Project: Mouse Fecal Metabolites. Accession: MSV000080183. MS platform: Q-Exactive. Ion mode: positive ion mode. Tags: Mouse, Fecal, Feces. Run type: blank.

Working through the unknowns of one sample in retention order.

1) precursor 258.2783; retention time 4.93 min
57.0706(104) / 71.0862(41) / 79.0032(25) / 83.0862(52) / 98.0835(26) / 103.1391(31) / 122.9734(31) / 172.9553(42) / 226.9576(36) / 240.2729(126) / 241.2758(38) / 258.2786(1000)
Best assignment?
The ion is C16H36NO+.

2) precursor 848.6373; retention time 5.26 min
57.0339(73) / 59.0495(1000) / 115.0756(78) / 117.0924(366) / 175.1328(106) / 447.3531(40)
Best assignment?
Small ions: 59.0495 C3H7O+, 57.0339 C3H5O+.

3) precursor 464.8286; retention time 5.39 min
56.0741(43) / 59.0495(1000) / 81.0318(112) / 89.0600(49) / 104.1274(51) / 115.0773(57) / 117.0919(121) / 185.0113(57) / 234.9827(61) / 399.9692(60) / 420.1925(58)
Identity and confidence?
Small ions: 117.0919 C6H13O2+, 59.0495 C3H7O+.

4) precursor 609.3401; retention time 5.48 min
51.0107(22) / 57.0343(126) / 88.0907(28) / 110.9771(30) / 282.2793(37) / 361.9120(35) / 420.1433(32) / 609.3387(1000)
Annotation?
The ion is C34H50NaO8+. Another ion of the same compound would help confirm this.

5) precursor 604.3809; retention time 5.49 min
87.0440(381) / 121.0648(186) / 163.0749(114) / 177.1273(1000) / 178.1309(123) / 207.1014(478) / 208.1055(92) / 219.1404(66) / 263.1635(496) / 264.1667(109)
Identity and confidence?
[M+NH4]+ of C34H50O8, probably Cc1cc(CCC(=O)OCCOCCOCCOC(=O)CCc2cc(C)c(O)c(C(C)(C)C)c2)cc(C(C)(C)C)c1O. Estimated probability 0.85.
Structure candidates for C34H50O8 [M+NH4]+, most likely first: Cc1cc(CCC(=O)OCCOCCOCCOC(=O)CCc2cc(C)c(O)c(C(C)(C)C)c2)cc(C(C)(C)C)c1O (85%); other (15%)
Peaks: m/z 87.0440 C4H7O2+; m/z 121.0648 C8H9O+; m/z 163.0749 C10H11O2+; m/z 177.1273 C12H17O+ (*Cc1cc(C)c(O)c(C(C)(C)C)c1); m/z 207.1014 C12H15O3+; m/z 263.1635 C16H23O3+ (*CCOC(=O)CCc1cc(C)c(O)c(C(C)(C)C)c1)

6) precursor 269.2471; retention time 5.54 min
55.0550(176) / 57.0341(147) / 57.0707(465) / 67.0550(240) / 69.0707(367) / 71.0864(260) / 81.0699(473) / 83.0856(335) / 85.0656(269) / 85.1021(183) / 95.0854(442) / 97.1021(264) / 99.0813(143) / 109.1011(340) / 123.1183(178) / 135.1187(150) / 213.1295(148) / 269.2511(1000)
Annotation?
Ranked ion formulas (unconfirmed): C17H33O2+ (84% of fragment height). Assuming C17H33O2+: assigned ions: 109.1011 C8H13+, 99.0813 C6H11O+, 97.1021 C7H13+, 95.0854 C7H11+, 85.1021 C6H13+, 85.0656 C5H9O+, 83.0856 C6H11+, 81.0699 C6H9+, 71.0864 C5H11+, 69.0707 C5H9+, 67.0550 C5H7+, 57.0707 C4H9+, 57.0341 C3H5O+, 55.0550 C4H7+.

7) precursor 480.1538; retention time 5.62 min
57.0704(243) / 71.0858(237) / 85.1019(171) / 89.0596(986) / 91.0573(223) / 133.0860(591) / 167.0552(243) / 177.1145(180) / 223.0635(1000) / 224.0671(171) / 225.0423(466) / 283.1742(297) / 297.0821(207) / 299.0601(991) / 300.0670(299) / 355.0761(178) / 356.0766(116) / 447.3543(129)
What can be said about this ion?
Small ions: 89.0596 C4H9O2+, 85.1019 C6H13+, 71.0858 C5H11+, 57.0704 C4H9+. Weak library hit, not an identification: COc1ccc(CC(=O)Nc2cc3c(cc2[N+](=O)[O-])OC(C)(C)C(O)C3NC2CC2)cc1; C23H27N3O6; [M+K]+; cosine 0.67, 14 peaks.

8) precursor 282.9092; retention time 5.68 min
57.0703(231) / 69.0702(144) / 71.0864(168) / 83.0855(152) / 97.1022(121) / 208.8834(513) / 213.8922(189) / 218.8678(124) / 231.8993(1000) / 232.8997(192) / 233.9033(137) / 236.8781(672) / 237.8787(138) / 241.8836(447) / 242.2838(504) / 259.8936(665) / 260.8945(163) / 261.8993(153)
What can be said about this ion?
Reads as inorganic or metal-containing ion. Estimated probability 0.80.
